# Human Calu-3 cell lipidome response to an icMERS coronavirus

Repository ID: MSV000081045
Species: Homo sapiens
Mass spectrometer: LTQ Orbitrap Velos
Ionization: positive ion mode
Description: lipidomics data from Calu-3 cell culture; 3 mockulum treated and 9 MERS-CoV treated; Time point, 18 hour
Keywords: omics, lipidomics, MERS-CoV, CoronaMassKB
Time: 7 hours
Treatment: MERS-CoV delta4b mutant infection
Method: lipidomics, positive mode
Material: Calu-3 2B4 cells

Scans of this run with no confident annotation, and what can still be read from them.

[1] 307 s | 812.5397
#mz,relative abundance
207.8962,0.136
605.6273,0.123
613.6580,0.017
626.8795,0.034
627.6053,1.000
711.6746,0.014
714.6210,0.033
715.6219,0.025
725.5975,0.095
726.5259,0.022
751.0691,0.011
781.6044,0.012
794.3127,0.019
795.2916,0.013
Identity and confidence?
Ion formula probably C44H79NO10P+. This scan alone may not settle the call. Confidence 0.74.
Fragment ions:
627.6053 = C43H79O2+

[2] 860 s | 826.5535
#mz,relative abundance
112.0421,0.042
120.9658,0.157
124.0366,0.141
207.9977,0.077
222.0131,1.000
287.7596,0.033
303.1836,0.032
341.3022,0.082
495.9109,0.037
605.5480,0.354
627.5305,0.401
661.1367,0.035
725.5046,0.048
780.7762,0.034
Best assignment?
Ion formula probably C43H82NNaO10P+. Confidence 0.66.
Structure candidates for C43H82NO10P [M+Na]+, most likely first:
CCCCCCCCC=CCCCCCCCC(=O)OC(COC(=O)CCCCCCCCCCCCCCCCC)COP(=O)(O)OCCNCC(=O)O, p=7%
PT(18:0/18:1(9Z)), CCCCCCCCC=CCCCCCCCC(=O)OC(COC(=O)CCCCCCCCCCCCCCCCC)COP(=O)(O)OC(C)C(N)C(=O)O, p=6%
something else, p=87%
Fragment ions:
124.0366 = C4H7NNaO2+
207.9977 = C3H8NNaO6P+
222.0131 = C4H10NNaO6P+

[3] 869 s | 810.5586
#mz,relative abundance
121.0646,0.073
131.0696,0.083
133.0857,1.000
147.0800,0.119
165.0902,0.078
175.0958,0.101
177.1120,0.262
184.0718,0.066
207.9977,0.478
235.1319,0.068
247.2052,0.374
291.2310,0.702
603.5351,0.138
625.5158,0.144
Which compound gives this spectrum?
By mass alone: 133.0857 C6H13O3+, 131.0696 C6H11O3+, 121.0646 C8H9O+. No confident formula. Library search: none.

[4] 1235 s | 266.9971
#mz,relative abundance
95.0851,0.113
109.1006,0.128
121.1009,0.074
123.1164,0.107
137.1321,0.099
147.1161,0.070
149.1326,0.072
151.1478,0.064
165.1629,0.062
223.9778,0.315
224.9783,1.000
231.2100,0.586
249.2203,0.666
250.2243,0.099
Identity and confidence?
No confident formula. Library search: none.

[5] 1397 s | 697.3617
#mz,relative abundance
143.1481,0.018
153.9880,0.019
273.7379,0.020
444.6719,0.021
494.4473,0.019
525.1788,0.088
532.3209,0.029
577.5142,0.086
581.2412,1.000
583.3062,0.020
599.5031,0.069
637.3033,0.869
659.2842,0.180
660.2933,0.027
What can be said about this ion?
Tentative formulas, best first: C32H57O16+ (score 0.18, explains 53%). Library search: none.

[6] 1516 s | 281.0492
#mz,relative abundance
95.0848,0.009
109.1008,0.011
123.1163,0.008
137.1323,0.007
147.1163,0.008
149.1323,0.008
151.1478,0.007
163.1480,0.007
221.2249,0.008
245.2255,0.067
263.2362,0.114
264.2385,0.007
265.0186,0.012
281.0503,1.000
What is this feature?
No confident formula. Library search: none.

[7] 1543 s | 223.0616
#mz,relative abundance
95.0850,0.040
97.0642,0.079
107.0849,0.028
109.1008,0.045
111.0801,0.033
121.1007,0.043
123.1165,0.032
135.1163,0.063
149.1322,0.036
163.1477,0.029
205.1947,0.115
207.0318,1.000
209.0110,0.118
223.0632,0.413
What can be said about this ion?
Reads as siloxane background ion. Confidence 0.95.

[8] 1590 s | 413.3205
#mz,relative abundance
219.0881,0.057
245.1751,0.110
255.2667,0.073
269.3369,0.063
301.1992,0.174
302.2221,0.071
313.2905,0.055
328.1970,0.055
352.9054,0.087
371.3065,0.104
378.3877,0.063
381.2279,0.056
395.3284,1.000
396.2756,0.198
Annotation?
Ion formula probably C22H46NaO5+. Another ion of the same compound would help confirm this.

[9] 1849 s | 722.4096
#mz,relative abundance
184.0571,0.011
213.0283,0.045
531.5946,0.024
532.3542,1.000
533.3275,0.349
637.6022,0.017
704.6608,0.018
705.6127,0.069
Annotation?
Tentatively Antioxidant TH-1790, Cc1cc(C(C)(C)C)c(O)c(C)c1Cn1c(=O)n(Cc2c(C)cc(C(C)(C)C)c(O)c2C)c(=O)n(Cc2c(C)cc(C(C)(C)C)c(O)c2C)c1=O (C42H57N3O6, [M+Na]+). This scan alone may not settle the call. Confidence 0.53.
Structure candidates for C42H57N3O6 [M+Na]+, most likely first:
Antioxidant TH-1790, Cc1cc(C(C)(C)C)c(O)c(C)c1Cn1c(=O)n(Cc2c(C)cc(C(C)(C)C)c(O)c2C)c(=O)n(Cc2c(C)cc(C(C)(C)C)c(O)c2C)c1=O, p=53%
CCc1cc(Cn2c(=O)n(Cc3cc(CC)c(O)c(C(C)(C)C)c3)c(=O)n(Cc3cc(CC)c(O)c(C(C)(C)C)c3)c2=O)cc(C(C)(C)C)c1O, p=3%
CC(C)c1cc(Cn2c(=O)n(Cc3cc(C(C)C)c(O)c(C(C)C)c3)c(=O)n(Cc3cc(C(C)C)c(O)c(C(C)C)c3)c2=O)cc(C(C)C)c1O, p=3%
something else, p=41%
Fragment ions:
533.3275 = C37H43NO2+•

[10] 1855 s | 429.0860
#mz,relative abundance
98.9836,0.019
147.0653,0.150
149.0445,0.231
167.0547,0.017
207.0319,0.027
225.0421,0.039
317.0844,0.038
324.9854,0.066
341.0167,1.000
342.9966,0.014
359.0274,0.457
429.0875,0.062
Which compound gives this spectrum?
Reads as siloxane background ion. Confidence 0.95.

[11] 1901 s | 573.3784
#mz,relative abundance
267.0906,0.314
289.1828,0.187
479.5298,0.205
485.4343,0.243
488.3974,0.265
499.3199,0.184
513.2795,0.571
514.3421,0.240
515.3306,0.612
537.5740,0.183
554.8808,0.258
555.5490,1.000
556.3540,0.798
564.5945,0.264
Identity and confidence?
Precursor loses NH3 to 556.3540. No confident formula. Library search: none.

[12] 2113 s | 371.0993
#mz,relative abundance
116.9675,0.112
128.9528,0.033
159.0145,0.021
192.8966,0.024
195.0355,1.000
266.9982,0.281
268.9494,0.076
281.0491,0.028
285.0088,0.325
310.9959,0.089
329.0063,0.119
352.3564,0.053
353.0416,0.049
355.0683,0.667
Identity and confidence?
Reads as siloxane background ion. Confidence 0.95.

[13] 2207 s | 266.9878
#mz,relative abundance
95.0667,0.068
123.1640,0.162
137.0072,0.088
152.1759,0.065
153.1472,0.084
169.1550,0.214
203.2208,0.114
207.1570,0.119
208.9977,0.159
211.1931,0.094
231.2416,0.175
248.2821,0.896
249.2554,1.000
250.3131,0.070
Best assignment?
Reads as inorganic or metal-containing ion. This scan alone may not settle the call. Confidence 0.78.

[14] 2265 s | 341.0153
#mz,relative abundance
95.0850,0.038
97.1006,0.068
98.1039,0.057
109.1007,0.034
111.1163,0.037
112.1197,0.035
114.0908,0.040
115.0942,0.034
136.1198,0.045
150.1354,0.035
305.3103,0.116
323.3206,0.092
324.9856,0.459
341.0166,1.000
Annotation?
By mass alone: 114.0908 C6H12NO+, 111.1163 C8H15+, 109.1007 C8H13+, 97.1006 C7H13+, 95.0850 C7H11+. Tentative formulas, best first: C14H14ClN2O2S2+ (score 0.08, explains 37%). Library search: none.

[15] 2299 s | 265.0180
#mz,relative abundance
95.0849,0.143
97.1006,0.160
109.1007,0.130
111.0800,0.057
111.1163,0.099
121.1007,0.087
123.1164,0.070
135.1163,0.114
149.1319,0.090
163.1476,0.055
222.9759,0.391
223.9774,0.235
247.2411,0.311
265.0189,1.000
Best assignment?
No confident formula. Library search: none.

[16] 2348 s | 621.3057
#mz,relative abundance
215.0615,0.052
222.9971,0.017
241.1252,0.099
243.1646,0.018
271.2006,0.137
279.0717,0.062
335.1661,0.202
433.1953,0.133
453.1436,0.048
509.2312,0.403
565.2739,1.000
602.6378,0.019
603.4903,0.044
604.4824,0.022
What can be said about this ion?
Composition C33H51O7P2+; not identified further. This scan alone may not settle the call. Some main peaks are unassigned, so the spectrum may be mixed.

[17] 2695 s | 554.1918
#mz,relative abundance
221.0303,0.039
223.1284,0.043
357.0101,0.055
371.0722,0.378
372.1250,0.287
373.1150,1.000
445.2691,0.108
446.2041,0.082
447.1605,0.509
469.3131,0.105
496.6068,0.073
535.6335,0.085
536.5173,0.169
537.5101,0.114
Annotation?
Tentative formulas, best first: C28H32N3O7S+ (score 0.10, explains 55%). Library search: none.

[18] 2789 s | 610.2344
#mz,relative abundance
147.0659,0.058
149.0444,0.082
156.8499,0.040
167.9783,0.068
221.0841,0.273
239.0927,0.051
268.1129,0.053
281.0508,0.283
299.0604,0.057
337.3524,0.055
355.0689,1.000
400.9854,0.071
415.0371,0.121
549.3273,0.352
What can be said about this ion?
By mass alone: 149.0444 C5H9O5+, 147.0659 C7H7N4+. No confident formula. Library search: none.

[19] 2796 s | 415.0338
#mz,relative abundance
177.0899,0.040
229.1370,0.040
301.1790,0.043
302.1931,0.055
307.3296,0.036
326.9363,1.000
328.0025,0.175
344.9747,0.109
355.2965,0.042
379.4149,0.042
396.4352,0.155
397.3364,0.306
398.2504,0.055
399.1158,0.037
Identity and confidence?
Reads as inorganic or metal-containing ion. This scan alone may not settle the call. Confidence 0.78.

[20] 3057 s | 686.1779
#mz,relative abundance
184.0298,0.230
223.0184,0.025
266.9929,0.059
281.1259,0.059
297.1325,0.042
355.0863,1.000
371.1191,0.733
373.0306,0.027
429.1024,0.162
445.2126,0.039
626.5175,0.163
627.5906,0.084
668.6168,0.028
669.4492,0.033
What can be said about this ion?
Reads as siloxane background ion. This scan alone may not settle the call. Confidence 0.93.

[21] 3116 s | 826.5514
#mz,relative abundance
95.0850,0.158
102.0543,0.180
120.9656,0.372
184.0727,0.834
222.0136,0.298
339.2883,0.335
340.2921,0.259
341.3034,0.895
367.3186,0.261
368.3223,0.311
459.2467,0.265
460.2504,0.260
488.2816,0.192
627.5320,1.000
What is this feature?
Ion C45H81NO10P+, likely [M+H]+ of C45H80NO10P; structure open. Confidence 0.86.
Structure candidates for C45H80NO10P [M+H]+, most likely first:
CCCCCC=CCC=CCC=CCC=CCCCC(=O)OC(COC(=O)CCCCCCCCCCCCCCCCC)COP(=O)(O)OCCNCC(=O)O, p=14%
something else, p=86%
Fragment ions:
95.0850 = C7H11+
102.0543 = C4H8NO2+
184.0727 = C5H15NO4P+
339.2883 = C21H39O3+
341.3034 = C21H41O3+
367.3186 = C23H43O3+
627.5320 = C41H71O4+

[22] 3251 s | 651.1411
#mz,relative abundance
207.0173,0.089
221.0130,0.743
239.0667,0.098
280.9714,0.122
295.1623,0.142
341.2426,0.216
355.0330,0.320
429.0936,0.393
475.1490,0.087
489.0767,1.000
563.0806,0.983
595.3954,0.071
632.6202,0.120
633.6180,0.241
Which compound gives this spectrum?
Reads as siloxane background ion. This scan alone may not settle the call. Confidence 0.93.

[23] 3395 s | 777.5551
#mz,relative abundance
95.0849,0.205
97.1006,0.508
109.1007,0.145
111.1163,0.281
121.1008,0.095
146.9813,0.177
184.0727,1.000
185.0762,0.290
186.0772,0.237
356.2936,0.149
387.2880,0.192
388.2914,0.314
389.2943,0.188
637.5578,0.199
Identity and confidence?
By mass alone: 121.1008 C9H13+, 111.1163 C8H15+, 109.1007 C8H13+, 97.1006 C7H13+, 95.0849 C7H11+. No confident formula. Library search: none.

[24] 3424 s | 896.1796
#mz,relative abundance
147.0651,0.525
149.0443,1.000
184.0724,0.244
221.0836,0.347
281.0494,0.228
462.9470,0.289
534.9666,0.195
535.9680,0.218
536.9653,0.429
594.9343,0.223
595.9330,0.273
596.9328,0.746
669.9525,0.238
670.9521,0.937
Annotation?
By mass alone: 149.0443 C5H9O5+, 147.0651 C6H11O4+. No confident formula. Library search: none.

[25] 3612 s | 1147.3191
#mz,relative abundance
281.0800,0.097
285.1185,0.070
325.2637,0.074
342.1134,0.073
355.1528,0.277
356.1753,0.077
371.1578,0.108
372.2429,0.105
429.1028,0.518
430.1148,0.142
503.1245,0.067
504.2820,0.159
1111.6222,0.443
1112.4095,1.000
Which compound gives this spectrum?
Ion formula probably C54H60NaO26+. Some main peaks are unassigned, so the spectrum may be mixed.

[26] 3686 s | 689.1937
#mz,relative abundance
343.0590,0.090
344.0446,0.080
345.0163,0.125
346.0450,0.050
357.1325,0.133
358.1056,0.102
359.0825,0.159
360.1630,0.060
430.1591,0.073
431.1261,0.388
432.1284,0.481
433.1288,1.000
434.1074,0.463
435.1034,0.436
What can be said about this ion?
Tentative formulas, best first: C35H33N2O13+ (score 0.21, explains 100%). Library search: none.

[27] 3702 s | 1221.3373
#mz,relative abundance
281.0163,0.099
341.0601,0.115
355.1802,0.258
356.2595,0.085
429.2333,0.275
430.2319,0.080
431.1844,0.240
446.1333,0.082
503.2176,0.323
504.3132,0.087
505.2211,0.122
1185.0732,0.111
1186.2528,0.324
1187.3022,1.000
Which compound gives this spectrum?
Ion formula probably C62H61O26+. Confidence 0.53.
Fragment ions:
429.2333 = C18H37O11+
431.1844 = C27H27O5+
505.2211 = C30H33O7+
1187.3022 = C61H55O25+

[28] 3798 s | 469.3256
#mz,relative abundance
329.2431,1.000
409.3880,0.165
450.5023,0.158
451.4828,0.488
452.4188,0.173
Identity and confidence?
Ion formula probably C28H46NaO4+. Confidence 0.51.
Fragment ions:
329.2431 = C20H34NaO2+

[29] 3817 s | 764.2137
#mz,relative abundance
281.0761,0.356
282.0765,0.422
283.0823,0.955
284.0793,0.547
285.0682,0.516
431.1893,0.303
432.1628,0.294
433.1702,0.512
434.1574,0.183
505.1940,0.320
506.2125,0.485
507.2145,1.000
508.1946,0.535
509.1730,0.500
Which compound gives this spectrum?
Ion formula probably C38H38NO16+. Confidence 0.53.
Fragment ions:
283.0823 = C16H13NO4+•
432.1628 = C22H26NO8+
434.1574 = C25H24NO6+
505.1940 = C25H31NO10+•
507.2145 = C33H31O5+
508.1946 = C28H30NO8+
509.1730 = C35H25O4+
